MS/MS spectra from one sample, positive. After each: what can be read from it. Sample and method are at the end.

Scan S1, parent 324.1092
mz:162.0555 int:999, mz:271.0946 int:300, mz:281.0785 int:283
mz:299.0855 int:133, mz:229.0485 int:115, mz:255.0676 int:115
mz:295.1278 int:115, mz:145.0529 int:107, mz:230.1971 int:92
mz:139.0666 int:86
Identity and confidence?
Tentative composition C15H18NO7+. This scan alone may not settle the call. Retention 1.4 min.
Peak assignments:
229.0485 C13H9O4+
162.0555 C9H8NO2+

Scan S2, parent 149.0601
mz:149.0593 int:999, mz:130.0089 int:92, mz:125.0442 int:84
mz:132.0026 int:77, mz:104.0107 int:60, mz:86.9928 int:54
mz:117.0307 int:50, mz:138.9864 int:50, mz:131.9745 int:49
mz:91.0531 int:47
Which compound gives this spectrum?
Tentative composition C9H9O2+. This scan alone may not settle the call. Retention 1.5 min.

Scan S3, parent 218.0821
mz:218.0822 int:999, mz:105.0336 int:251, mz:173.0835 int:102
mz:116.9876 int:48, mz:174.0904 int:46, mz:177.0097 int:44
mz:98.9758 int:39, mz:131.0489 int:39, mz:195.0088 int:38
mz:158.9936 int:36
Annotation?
Likely formula C12H11NO3 ([M+H]+, ion C12H12NO3+). Retention 1.5 min.
Peak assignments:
218.0822 precursor
174.0904 C11H12NO+
131.0489 C9H7O+
105.0336 C7H5O+

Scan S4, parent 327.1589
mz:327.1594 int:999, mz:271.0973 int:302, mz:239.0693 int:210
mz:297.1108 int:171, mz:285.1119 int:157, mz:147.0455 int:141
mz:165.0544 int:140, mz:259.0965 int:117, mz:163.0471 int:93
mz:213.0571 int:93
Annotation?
Likely formula C20H22O4 ([M+H]+, ion C20H23O4+). Retention 1.5 min.
Chance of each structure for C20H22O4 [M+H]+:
Dentatin, C=CC(C)(C)c1c2c(c(OC)c3ccc(=O)oc13)C=CC(C)(C)O2 32%
Pulverochromenol, CC(C)=CCc1c2c(cc3c(=O)cc(CO)oc13)C=CC(C)(C)O2 9%
not listed 59%
Peak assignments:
297.1108 C18H17O4+
285.1119 C17H17O4+
271.0973 C16H15O4+
259.0965 C15H15O4+
239.0693 C15H11O3+
165.0544 C9H9O3+

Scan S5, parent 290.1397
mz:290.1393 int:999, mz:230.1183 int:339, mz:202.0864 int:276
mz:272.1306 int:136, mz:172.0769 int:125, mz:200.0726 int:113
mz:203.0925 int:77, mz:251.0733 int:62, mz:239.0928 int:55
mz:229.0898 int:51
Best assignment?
Ion formula C16H20NO4+; adduct and structure open. This scan alone may not settle the call. Retention 1.5 min.
Peak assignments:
290.1393 precursor
230.1183 C14H16NO2+
202.0864 C12H12NO2+
172.0769 C11H10NO+

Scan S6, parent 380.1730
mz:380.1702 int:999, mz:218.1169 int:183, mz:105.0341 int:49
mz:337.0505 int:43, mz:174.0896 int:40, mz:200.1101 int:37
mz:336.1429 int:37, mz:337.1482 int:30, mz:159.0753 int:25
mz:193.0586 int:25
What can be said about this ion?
Tentative composition C19H26NO7+. This scan alone may not settle the call. Retention 1.6 min.
Peak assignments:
380.1702 precursor
336.1429 C17H22NO6+
218.1169 C13H16NO2+
174.0896 C11H12NO+
105.0341 C7H5O+

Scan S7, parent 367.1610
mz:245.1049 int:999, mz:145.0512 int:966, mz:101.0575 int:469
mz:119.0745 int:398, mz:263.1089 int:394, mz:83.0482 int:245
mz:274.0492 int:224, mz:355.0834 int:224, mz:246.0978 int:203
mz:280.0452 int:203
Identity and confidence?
Tentative composition C15H27O10+. This scan alone may not settle the call. Some main peaks are unassigned, so the spectrum may be mixed. Retention 1.7 min.

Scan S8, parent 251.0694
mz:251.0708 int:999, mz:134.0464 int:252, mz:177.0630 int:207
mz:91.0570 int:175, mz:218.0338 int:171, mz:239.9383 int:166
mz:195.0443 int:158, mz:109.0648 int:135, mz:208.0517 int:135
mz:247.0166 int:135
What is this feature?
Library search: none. Candidate ion formulas, none certain: C8H15N2O5S+, score 0.10. Retention 1.7 min.

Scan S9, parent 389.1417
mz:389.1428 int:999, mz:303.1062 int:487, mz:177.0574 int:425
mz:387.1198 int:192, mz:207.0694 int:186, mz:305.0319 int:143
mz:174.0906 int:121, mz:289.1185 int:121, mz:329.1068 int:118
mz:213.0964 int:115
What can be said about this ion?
Tentative composition C15H26NaO10+. This scan alone may not settle the call. Retention 1.7 min.

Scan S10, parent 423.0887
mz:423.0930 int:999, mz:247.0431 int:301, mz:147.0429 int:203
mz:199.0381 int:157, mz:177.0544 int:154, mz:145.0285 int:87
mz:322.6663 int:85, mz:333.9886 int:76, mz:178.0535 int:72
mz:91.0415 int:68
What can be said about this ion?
Tentative composition C17H20NaO11+. Retention 1.7 min.

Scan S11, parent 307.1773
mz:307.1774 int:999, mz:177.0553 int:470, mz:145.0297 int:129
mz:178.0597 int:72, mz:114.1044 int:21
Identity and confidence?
[M+H]+ of C15H22N4O3, probably Feruloyl agmatine, COc1cc(C=CC(=O)NCCCCNC(=N)N)ccc1O. Retention 1.8 min.
Chance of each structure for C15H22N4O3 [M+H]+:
Feruloyl agmatine, COc1cc(C=CC(=O)NCCCCNC(=N)N)ccc1O 81%
not listed 19%
Peak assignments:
307.1774 precursor
177.0553 C10H9O3+ feruloyl acylium
145.0297 C9H5O2+

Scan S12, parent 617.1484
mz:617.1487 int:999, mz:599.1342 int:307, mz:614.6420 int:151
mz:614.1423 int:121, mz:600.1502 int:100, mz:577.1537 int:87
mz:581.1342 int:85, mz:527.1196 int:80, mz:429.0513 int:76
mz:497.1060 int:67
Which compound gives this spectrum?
Tentative composition C27H30NaO15+. Retention 1.8 min.
Chance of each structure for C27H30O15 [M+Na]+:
Vicenin 2, O=c1cc(-c2ccc(O)cc2)oc2c(C3OC(CO)C(O)C(O)C3O)c(O)c(C3OC(CO)C(O)C(O)C3O)c(O)c12 34%
not listed 66%
Peak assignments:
617.1487 precursor
599.1342 C27H28NaO14+

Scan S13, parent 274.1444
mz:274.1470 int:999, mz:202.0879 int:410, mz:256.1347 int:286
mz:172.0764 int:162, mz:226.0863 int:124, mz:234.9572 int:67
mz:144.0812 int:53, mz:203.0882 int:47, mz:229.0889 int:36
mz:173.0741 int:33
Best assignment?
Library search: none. Candidate ion formulas, none certain: C16H20NO3+, score 0.95. If right, neutral C16H19NO3, [M+H]+. Assuming C16H20NO3+: fragment formulas: 256.1347 C16H18NO2+, 226.0863 C14H12NO2+, 202.0879 C12H12NO2+, 172.0764 C11H10NO+, 144.0812 C10H10N+. Mass differences fit H2O to 256.1347. Retention 1.8 min.

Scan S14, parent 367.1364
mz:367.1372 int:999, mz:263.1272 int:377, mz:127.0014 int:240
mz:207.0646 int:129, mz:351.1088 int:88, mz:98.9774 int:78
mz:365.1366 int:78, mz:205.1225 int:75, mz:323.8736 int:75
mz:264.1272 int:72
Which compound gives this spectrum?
Tentative composition C16H24NaO8+. This scan alone may not settle the call. Retention 1.8 min.

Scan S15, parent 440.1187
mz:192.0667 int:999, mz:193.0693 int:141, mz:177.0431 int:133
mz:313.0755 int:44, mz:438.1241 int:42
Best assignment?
Likely formula C19H21NO11 ([M+H]+, ion C19H22NO11+). Retention 1.8 min.
Peak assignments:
313.0755 C10H17O11+
192.0667 C10H10NO3+

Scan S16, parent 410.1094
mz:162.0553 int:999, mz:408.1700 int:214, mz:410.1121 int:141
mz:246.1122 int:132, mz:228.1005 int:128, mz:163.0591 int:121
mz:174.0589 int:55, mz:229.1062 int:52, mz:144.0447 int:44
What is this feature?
Likely formula C18H19NO10 ([M+H]+, ion C18H20NO10+). Retention 1.9 min.
Chance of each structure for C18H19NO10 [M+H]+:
O=C(O)CC(=O)OCC1OC(Oc2cccc3ccc(O)nc23)C(O)C(O)C1O (in silico) 12%
not listed 88%
Peak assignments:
410.1121 precursor
246.1122 C14H16NO3+
228.1005 C14H14NO2+
162.0553 C9H8NO2+
144.0447 C9H6NO+

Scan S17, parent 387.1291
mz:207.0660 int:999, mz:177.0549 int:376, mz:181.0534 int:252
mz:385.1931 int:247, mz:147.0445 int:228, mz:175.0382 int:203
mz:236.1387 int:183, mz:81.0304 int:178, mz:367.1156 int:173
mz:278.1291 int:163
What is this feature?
Tentative composition C17H23O10+. This scan alone may not settle the call. Retention 1.9 min.

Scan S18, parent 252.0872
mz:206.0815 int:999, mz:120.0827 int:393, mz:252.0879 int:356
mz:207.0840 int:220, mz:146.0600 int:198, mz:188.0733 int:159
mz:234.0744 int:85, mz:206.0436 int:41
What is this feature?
[M+H]+ of C12H13NO5; best candidate, uncertain: n-carboxyacetyl-d-phenylalanine, O=C(O)CC(=O)NC(Cc1ccccc1)C(=O)O. Likely class: Carboxylic acids and derivatives. This scan alone may not settle the call. Retention 2.0 min.
Chance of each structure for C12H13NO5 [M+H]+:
n-carboxyacetyl-d-phenylalanine, O=C(O)CC(=O)NC(Cc1ccccc1)C(=O)O 51%
not listed 49%
Peak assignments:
252.0879 precursor
234.0744 C12H12NO4+
206.0815 C11H12NO3+
206.0436 C10H8NO4+
146.0600 C9H8NO+

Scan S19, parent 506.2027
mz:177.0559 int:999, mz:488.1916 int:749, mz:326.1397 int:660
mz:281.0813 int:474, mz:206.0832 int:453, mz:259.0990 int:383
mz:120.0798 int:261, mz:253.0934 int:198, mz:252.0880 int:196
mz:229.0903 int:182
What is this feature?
Likely formula C25H31NO10 ([M+H]+, ion C25H32NO10+). Retention 2.0 min.
Peak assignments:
488.1916 C25H30NO9+
326.1397 C19H20NO4+
281.0813 C17H13O4+
253.0934 C9H17O8+
252.0880 C12H14NO5+
229.0903 C7H17O8+
177.0559 C10H9O3+
120.0798 C8H10N+

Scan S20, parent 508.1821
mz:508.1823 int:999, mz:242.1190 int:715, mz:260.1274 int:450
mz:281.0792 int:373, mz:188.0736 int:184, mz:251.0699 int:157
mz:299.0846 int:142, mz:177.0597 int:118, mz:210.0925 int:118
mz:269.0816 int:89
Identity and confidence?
Likely formula C24H29NO11 ([M+H]+, ion C24H30NO11+). This scan alone may not settle the call. Retention 2.1 min.
Peak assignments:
508.1823 precursor
281.0792 C17H13O4+
269.0816 C16H13O4+
260.1274 C15H18NO3+
251.0699 C16H11O3+
242.1190 C15H16NO2+
210.0925 C14H12NO+

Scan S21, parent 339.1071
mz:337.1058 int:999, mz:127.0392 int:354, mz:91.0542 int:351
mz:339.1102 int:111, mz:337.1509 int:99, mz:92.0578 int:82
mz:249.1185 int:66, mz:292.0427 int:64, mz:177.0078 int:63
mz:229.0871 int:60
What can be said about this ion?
Ion formula C16H19O8+; adduct and structure open. This scan alone may not settle the call. Some main peaks are unassigned, so the spectrum may be mixed. Retention 2.2 min.

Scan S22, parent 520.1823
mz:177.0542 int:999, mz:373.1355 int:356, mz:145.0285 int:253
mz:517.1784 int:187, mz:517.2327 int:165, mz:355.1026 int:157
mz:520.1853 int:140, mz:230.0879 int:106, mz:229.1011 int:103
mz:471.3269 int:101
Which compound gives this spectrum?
Likely formula C25H29NO11 ([M+H]+, ion C25H30NO11+). This scan alone may not settle the call. Retention 2.2 min.
Chance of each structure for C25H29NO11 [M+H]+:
COc1cc(C(O)C(CO)Oc2ccc(C=CC(=O)NC(CCC(=O)O)C(=O)O)cc2OC)ccc1O (in silico) 19%
not listed 81%
Peak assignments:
520.1853 precursor
355.1026 C16H19O9+
230.0879 C6H16NO8+
229.1011 C18H13+
177.0542 C10H9O3+
145.0285 C9H5O2+

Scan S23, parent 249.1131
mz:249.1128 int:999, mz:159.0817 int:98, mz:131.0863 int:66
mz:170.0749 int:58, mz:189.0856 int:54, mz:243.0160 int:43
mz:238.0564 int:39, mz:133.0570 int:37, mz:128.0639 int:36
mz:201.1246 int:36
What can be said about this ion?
Tentative composition C14H17O4+. Retention 2.2 min.

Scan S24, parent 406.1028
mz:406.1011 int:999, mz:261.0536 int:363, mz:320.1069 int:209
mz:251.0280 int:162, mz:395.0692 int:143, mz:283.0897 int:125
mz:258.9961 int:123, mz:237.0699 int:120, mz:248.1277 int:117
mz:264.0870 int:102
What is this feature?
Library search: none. No formula scored well. Retention 2.2 min.

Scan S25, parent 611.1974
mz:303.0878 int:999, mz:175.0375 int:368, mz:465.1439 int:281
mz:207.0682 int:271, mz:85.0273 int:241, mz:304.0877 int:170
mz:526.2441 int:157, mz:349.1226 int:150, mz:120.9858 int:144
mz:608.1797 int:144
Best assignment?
Likely Hesperidin, COc1ccc(C2CC(=O)c3c(O)cc(OC4OC(COC5OC(C)C(O)C(O)C5O)C(O)C(O)C4O)cc3O2)cc1O or a close isomer (C28H34O15, [M+H]+). This scan alone may not settle the call. Retention 2.2 min.
Chance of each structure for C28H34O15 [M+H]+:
Hesperidin, COc1ccc(C2CC(=O)c3c(O)cc(OC4OC(COC5OC(C)C(O)C(O)C5O)C(O)C(O)C4O)cc3O2)cc1O 43%
Neohesperidin, COc1ccc(C2CC(=O)c3c(O)cc(OC4OC(CO)C(O)C(O)C4OC4OC(C)C(O)C(O)C4O)cc3O2)cc1O 6%
COc1cc(O)cc(C2CC(=O)c3c(O)cc(OC4OC(CO)C(O)C(O)C4OC4OC(C)C(O)C(O)C4O)cc3O2)c1 6%
COc1cc(C2Oc3cc(O)cc(O)c3C=C2OC2OC(COC3OC(C)C(O)C(O)C3O)C(O)C(O)C2O)ccc1O 3%
Clematin, COc1cc(C2CC(=O)c3c(O)cc(OC4OC(COC5OC(C)C(O)C(O)C5O)C(O)C(O)C4O)cc3O2)ccc1O 3%
not listed 39%
Peak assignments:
303.0878 C16H15O6+
175.0375 C10H7O3+
85.0273 C4H5O2+

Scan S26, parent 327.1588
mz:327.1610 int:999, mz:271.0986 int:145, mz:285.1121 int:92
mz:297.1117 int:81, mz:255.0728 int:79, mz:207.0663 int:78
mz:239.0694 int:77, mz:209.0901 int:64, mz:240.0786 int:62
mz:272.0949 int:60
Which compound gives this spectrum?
Tentative composition C20H23O4+. Retention 2.2 min.

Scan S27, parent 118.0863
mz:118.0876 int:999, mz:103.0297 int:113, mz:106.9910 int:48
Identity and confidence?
Ion formula C5H12NO2+; adduct and structure open. This scan alone may not settle the call. Retention 2.2 min.

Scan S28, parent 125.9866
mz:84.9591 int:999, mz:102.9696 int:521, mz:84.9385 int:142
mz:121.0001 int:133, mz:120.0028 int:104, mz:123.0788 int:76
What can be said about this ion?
Probably not a sample metabolite as such: calcium adduct ion, CaC3H4NO2+. This scan alone may not settle the call. Retention 2.2 min.

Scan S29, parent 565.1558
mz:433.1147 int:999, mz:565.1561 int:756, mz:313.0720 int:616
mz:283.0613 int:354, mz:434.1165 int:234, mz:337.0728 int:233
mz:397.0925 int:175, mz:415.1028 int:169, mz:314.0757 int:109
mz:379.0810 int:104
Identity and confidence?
[M+H]+ of C26H28O14; a weak lead is O=c1cc(-c2ccc(O)cc2)oc2c(C3OC(CO)C(O)C(O)C3OC3OC(CO)C(O)C3O)c(O)cc(O)c12 or something close to it. Retention 2.3 min.
Chance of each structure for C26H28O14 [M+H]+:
Isovitexin 2''-O-arabinoside, O=c1cc(-c2ccc(O)cc2)oc2cc(O)c(C3OC(CO)C(O)C(O)C3OC3OCC(O)C(O)C3O)c(O)c12 10%
O=c1cc(-c2ccc(O)cc2)oc2c(C3OC(CO)C(O)C(O)C3OC3OCC(O)C(O)C3O)c(O)cc(O)c12 6%
O=c1cc(-c2ccc(O)cc2)oc2c(C3OC(CO)C(O)C(O)C3OC3OC(CO)C(O)C3O)c(O)cc(O)c12 4%
not listed 80%
Peak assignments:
565.1561 precursor
433.1147 C21H21O10+
415.1028 C21H19O9+
397.0925 C21H17O8+
337.0728 C19H13O6+
313.0720 C17H13O6+
283.0613 C16H11O5+

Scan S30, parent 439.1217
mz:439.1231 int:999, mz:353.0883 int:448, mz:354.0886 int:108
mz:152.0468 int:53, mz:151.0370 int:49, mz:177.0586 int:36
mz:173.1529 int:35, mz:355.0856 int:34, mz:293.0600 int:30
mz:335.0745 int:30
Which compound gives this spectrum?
Likely formula C18H24O11 ([M+Na]+, ion C18H24NaO11+). Likely class: Tannins. This scan alone may not settle the call. Retention 2.3 min.
Chance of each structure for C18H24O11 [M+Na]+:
COc1cc(C(=O)OCC2OC(OC(C)(C)C(=O)O)C(O)C(O)C2O)ccc1O (in silico) 17%
not listed 83%
Peak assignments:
439.1231 precursor
353.0883 C16H17O9+
173.1529 C10H21O2+
151.0370 C6H8NaO3+

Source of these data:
Organism: Citrus sinensis
MS platform: maXis 4G
Preparation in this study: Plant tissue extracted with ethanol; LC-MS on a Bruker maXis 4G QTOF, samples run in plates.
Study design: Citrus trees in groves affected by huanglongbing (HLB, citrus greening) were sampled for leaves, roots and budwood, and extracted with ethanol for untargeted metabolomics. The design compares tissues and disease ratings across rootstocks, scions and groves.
Sample: genotype: rootstock: Swingle; material: Budwood; strain: Hamlin; hlb disease rating: 1
Dataset: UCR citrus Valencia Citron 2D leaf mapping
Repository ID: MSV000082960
